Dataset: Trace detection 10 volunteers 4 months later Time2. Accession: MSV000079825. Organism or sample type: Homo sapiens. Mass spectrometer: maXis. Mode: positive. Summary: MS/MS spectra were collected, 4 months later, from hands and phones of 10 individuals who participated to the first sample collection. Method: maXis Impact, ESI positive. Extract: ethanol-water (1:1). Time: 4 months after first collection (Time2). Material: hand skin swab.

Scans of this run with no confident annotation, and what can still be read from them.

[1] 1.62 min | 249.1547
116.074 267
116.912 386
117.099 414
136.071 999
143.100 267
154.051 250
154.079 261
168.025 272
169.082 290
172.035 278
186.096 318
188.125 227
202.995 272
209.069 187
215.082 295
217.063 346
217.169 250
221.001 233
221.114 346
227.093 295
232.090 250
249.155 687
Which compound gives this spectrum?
Tentative composition C12H22N2NaO2+. A better scan would help confirm this. Some main peaks are unassigned, so the spectrum may be mixed.

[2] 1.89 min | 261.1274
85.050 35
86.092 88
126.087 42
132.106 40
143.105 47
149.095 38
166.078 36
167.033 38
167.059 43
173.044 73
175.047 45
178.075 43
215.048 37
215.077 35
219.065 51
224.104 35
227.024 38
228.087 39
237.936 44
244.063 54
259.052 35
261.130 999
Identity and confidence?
Tentative composition C10H22NaO6+. This ion alone may not settle the call.

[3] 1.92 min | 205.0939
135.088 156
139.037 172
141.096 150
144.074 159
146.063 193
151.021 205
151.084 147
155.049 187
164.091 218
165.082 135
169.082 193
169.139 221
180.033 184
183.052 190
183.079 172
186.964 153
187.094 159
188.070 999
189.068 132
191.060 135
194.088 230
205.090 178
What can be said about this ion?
Tentative composition C11H13N2O2+. A better scan would help confirm this. Some main peaks are unassigned, so the spectrum may be mixed.
